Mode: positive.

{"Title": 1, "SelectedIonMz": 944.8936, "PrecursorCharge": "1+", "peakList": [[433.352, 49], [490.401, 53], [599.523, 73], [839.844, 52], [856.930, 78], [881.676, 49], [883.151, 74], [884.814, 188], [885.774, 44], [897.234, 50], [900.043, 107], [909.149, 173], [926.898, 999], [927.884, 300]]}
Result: Best ion formula, uncertain: C61H118NO5+. Observed at 73.3 min.

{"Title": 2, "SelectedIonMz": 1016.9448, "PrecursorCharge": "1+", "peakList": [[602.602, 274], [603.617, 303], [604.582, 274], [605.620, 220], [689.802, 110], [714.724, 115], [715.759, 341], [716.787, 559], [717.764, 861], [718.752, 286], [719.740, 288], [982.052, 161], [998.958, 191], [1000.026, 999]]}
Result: Best ion formula, uncertain: C65H124NO6+. What was isolated is the M+2 isotope of that ion. Observed at 73.5 min.

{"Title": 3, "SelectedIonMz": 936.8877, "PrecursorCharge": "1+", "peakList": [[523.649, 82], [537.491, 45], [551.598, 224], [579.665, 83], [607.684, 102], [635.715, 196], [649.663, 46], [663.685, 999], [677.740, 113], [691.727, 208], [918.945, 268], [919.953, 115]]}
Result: Best ion formula, uncertain: C59H118NO6+. Class: Glycerolipids. Estimated probability 0.88. Observed at 73.6 min.

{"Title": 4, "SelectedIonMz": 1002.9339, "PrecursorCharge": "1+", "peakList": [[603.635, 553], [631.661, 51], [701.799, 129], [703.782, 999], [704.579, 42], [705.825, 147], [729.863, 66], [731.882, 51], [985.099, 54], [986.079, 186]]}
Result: Best ion formula, uncertain: C64H124NO6+. Observed at 73.7 min.

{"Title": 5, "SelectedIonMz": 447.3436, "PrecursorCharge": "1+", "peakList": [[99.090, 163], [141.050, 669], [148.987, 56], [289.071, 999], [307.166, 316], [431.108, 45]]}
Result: Best ion formula, uncertain: C28H47O4+. This scan alone may not settle the call. Some main peaks are unassigned, so the spectrum may be mixed. Observed at 73.8 min.

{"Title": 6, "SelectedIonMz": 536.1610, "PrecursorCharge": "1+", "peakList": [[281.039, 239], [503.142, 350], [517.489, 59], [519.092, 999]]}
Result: Likely siloxane background ion. This scan alone may not settle the call. Estimated probability 0.93. Observed at 73.9 min.

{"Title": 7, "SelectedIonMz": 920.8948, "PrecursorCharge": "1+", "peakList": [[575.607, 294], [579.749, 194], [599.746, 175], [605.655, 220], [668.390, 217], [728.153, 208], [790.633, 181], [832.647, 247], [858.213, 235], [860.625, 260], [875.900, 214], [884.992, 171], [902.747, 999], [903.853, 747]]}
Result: Fragments: 605.655 C42H85O+, 575.607 C40H79O+. Best ion formula, uncertain: C59H118NO5+. Observed at 73.9 min.

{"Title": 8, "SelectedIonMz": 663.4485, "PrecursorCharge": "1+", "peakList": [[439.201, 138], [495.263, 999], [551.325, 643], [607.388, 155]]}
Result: Mass differences fit C4H8 to 607.388. Assigned ions: 607.388 C38H56O4P+, 551.325 C34H48O4P+, 495.263 C30H40O4P+. [M+H]+ of C42H63O4P, probably Tris(2,4-di-tert-butylphenyl)phosphate, CC(C)(C)c1ccc(OP(=O)(Oc2ccc(C(C)(C)C)cc2C(C)(C)C)Oc2ccc(C(C)(C)C)cc2C(C)(C)C)c(C(C)(C)C)c1. Class: Organic phosphoric acids and derivatives. Estimated probability 0.80. Observed at 74.3 min.
Ranked candidates for C42H63O4P [M+H]+: 0.80 Tris(2,4-di-tert-butylphenyl)phosphate, CC(C)(C)c1ccc(OP(=O)(Oc2ccc(C(C)(C)C)cc2C(C)(C)C)Oc2ccc(C(C)(C)C)cc2C(C)(C)C)c(C(C)(C)C)c1; 0.04 tris(3,5-ditert-butylphenyl) phosphate, CC(C)(C)c1cc(OP(=O)(Oc2cc(C(C)(C)C)cc(C(C)(C)C)c2)Oc2cc(C(C)(C)C)cc(C(C)(C)C)c2)cc(C(C)(C)C)c1; 0.16 other

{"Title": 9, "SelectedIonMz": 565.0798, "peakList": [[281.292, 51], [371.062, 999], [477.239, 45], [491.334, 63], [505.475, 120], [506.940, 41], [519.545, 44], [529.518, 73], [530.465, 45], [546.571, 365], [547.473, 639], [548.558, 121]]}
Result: Tentatively dTDP-D-glucose, Cc1cn(C2CC(O)C(COP(=O)(O)OP(=O)(O)OC3OC(CO)C(O)C(O)C3O)O2)c(=O)[nH]c1=O or a related isomer (C16H26N2O16P2, [M+H]+). Observed at 74.6 min.

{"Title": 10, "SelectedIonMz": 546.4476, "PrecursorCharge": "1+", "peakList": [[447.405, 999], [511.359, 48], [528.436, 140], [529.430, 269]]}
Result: Tentative formulas, best first: C34H60NO4+, score 0.73. If right, neutral C34H59NO4, [M+H]+. Observed at 75.0 min.

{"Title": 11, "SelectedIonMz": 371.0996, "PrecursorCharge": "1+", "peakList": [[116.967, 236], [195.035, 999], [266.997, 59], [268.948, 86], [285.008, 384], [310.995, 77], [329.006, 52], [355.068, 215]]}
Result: Likely siloxane background ion. Estimated probability 0.95. Observed at 75.6 min.

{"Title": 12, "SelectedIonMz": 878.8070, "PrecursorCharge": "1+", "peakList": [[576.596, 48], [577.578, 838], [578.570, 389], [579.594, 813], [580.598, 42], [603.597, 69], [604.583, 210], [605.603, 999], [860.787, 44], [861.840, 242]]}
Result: Best ion formula, uncertain: C55H108NO6+. Observed at 76.0 min.

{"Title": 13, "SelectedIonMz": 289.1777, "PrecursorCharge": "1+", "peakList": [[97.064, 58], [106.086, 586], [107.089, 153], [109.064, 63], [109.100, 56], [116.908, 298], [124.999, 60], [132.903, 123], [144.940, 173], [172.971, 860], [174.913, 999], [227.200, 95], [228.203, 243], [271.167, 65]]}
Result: Best ion formula, uncertain: C18H25O3+. The call may need more than this one scan. Some main peaks are unassigned, so the spectrum may be mixed. Observed at 76.1 min.

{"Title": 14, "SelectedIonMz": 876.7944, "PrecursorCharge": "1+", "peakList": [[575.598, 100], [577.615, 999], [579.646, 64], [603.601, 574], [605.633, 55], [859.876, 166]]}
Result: Ion formula C55H106NO6+; adduct and structure open. Class: Glycerolipids. This scan alone may not settle the call. Estimated probability 0.98. Observed at 76.1 min.

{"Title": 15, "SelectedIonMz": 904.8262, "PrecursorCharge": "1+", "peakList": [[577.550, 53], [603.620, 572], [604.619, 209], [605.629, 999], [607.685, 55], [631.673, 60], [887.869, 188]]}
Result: Ion formula C57H110NO6+; adduct and structure open. This scan alone may not settle the call. Observed at 76.2 min.

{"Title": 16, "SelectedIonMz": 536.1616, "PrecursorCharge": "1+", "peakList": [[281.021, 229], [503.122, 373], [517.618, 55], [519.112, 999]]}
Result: Likely siloxane background ion. This scan alone may not settle the call. Estimated probability 0.93. Observed at 76.2 min.

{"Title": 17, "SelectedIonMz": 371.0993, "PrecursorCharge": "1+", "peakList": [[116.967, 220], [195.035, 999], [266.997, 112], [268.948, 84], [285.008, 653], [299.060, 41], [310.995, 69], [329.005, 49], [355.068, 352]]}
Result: Likely siloxane background ion. Estimated probability 0.95. Observed at 76.7 min.

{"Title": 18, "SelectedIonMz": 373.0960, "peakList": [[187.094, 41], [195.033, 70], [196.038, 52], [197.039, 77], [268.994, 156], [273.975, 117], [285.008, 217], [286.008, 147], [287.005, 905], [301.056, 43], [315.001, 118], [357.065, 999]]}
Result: Tentative formulas, best first: C13H17N4O9+, score 0.30. Observed at 76.9 min.

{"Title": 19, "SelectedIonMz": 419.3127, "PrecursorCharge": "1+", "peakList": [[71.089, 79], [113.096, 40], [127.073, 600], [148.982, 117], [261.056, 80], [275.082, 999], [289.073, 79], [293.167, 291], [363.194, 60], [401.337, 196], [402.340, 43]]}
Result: Ion formula C26H43O4+; adduct and structure open. This scan alone may not settle the call. Some main peaks are unassigned, so the spectrum may be mixed. Observed at 77.0 min.

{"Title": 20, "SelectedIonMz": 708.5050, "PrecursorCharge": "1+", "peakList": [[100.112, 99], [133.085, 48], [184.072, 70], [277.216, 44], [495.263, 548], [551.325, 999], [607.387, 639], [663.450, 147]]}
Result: Mass differences fit C2H7N to 663.450. Low-mass fragments fit 100.112 C6H14N+. Observed at 77.1 min.

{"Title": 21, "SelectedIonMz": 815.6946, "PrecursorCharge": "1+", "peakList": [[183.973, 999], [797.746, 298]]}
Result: Best ion formula, uncertain: C47H96N2O6P+. Some main peaks are unassigned, so the spectrum may be mixed. Observed at 77.1 min.

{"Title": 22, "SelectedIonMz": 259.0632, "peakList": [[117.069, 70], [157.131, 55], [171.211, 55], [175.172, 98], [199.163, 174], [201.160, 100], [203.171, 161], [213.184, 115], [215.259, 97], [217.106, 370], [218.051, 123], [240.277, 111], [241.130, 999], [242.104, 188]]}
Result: Low-mass fragments fit 117.069 C9H9+. Observed at 77.2 min.

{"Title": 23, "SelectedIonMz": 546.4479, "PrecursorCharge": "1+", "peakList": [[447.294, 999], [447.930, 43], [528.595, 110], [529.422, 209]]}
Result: Mass differences fit NH3 to 529.422. Best ion formula, uncertain: C34H60NO4+. Some main peaks are unassigned, so the spectrum may be mixed. Observed at 77.2 min.

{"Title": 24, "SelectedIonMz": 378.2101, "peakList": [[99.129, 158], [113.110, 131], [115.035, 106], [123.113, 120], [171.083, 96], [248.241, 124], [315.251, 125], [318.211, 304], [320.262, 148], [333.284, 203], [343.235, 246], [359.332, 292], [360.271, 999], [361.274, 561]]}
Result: No confident match or formula. Observed at 77.4 min.

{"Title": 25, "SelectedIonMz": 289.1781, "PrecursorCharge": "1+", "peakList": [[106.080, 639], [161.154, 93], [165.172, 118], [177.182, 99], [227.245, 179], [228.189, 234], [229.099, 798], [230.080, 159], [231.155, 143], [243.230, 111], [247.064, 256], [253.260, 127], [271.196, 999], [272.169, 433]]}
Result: Best ion formula, uncertain: C18H25O3+. This scan alone may not settle the call. Some main peaks are unassigned, so the spectrum may be mixed. Observed at 77.5 min.

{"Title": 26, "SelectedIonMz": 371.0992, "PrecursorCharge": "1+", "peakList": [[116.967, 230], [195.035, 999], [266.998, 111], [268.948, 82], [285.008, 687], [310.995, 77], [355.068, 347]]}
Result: Likely siloxane background ion. Estimated probability 0.95. Observed at 77.7 min.

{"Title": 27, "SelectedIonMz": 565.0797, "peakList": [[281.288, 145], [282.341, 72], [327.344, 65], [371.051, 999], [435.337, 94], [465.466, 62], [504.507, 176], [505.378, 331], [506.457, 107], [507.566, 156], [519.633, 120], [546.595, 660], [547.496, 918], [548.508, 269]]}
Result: Tentatively dTDP-D-glucose, Cc1cn(C2CC(O)C(COP(=O)(O)OP(=O)(O)OC3OC(CO)C(O)C(O)C3O)O2)c(=O)[nH]c1=O or a related isomer (C16H26N2O16P2, [M+H]+). Observed at 77.8 min.

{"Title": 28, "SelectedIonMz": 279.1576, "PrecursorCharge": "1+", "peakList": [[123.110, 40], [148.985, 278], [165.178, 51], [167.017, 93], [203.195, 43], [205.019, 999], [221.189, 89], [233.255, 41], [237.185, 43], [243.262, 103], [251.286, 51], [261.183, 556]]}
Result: Ion formula C16H23O4+; adduct and structure open. This scan alone may not settle the call. Some main peaks are unassigned, so the spectrum may be mixed. Observed at 77.9 min.

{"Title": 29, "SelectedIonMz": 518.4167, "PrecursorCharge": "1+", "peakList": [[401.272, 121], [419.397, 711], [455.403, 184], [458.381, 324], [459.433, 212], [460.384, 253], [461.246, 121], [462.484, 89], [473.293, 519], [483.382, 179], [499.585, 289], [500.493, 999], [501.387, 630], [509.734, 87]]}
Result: Mass differences fit H2O + NH3 to 483.382. Best ion formula, uncertain: C32H56NO4+. Observed at 78.0 min.

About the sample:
Source: Mus musculus
Acquired on: LTQ Orbitrap Velos Pro
Preparation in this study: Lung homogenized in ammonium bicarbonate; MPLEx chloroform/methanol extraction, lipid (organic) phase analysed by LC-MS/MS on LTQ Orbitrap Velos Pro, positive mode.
Sample: time: 1 days; method: lipidomics LC-MS/MS positive mode, LTQ Orbitrap Velos Pro; material: lung
Dataset: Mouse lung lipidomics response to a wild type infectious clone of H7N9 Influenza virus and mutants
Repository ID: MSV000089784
